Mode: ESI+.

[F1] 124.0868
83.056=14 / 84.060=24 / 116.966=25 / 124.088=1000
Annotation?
Tentative composition C6H10N3+. This scan alone may not settle the call. RT 11.3 min.

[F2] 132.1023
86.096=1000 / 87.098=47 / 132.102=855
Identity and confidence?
[M+H]+ of C6H13NO2; probably Leucine, CC(C)CC(N)C(=O)O or a near isomer. Confidence 0.72. RT 11.3 min.
Peak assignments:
132.102 C6H14NO2+ precursor
86.096 C5H12N+
Candidates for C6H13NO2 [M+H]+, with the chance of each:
Leucine, CC(C)CC(N)C(=O)O: 0.72
Isoleucine, CCC(C)C(N)C(=O)O: 0.05
other: 0.23

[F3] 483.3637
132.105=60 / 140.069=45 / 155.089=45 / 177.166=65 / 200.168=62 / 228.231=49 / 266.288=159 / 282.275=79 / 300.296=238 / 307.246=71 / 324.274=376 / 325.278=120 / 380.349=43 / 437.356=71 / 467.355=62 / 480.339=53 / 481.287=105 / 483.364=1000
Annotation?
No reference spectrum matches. No formula scored well. Mass differences fit CH2O2 to 437.356. RT 11.3 min.

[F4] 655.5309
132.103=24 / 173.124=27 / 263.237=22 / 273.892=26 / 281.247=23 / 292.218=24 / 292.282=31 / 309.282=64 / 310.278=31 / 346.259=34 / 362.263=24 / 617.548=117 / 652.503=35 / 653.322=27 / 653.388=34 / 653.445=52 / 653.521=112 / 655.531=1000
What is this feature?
Tentative composition C42H71O5+. This scan alone may not settle the call. RT 11.3 min.

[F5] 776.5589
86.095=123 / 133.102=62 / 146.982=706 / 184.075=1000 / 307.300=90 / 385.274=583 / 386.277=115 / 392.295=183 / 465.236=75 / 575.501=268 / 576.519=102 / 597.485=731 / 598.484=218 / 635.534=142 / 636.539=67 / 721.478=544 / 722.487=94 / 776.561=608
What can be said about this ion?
Tentative composition C45H79NO7P+. Confidence 0.53. RT 11.5 min.
Peak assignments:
776.561 C45H79NO7P+ precursor
575.501 C37H67O4+
465.236 C25H38O6P+
307.300 C21H39O+
133.102 C10H13+
86.095 C5H12N+

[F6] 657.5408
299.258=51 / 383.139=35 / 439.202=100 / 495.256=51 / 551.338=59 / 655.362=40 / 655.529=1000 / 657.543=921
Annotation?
Tentative composition C40H74NaO5+. This scan alone may not settle the call. RT 11.6 min.

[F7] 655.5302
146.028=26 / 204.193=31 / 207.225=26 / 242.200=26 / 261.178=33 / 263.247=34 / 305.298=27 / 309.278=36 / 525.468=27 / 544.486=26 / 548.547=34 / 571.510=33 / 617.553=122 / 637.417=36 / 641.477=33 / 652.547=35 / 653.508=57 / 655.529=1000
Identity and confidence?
Tentative composition C42H71O5+. This scan alone may not settle the call. RT 11.7 min.

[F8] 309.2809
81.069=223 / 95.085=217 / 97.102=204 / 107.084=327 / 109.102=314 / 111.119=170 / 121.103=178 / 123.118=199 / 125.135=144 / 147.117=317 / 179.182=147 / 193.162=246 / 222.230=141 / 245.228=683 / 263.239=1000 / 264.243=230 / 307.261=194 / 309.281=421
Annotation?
Composition C20H37O2+; not identified further. RT 11.7 min.

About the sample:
Organism: Mus musculus
Acquired on: maXis
Strain: C57Bl/6
Time: 11 months
Extract: ethanol-water (9:1)
Material: feces
Treatment: high-fat diet
Health: obese no IgA
Antibiotics: none
Method: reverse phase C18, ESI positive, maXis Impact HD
Genotype: Iga knockout
Data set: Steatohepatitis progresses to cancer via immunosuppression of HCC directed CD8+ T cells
